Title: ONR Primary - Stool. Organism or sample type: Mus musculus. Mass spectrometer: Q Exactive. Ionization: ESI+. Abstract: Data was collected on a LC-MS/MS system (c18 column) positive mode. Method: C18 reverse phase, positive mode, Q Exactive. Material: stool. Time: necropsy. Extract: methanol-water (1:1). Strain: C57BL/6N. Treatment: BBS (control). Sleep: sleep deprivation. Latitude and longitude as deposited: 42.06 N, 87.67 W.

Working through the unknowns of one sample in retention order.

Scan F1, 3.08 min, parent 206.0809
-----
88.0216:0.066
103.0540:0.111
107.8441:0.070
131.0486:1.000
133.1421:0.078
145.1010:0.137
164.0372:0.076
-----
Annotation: Best ion formula, uncertain: C11H12NO3+. (p = 0.63).
Peak assignments: 131.0486: C9H7O+ (loss of C2H5NO2) | 103.0540: C8H7+ (loss of C3H5NO3)

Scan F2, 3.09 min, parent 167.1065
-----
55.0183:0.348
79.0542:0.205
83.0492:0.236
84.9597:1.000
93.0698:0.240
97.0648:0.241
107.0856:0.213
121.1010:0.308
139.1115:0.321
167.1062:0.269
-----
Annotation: The ion is C10H15O2+. (p = 0.99).
Peak assignments: 167.1062: C10H15O2+ precursor | 139.1115: C9H15O+ (loss of CO) | 121.1010: C9H13+ (loss of CH2O2) | 107.0856: C8H11+ (loss of C2H4O2) | 97.0648: C6H9O+ (loss of C4H6O) | 93.0698: C7H9+ (loss of C3H6O2) | 83.0492: C5H7O+ (loss of C5H8O) | 79.0542: C6H7+ (loss of C4H8O2) | 55.0183: C3H3O+ (loss of C7H12O)

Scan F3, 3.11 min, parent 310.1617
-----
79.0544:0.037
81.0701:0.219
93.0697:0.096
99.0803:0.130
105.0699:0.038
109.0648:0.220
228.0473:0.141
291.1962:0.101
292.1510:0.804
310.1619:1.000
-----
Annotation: Ion C14H25NNaO5+, likely [M+Na]+ of C14H25NO5; structure open. Another ion of the same compound would help confirm this. (p = 0.89).
Peak assignments: 310.1619: C14H25NNaO5+ precursor | 292.1510: C14H23NNaO4+ (loss of H2O) | 109.0648: C7H9O+ | 105.0699: C8H9+ | 99.0803: C6H11O+ | 93.0697: C7H9+ | 81.0701: C6H9+ | 79.0544: C6H7+
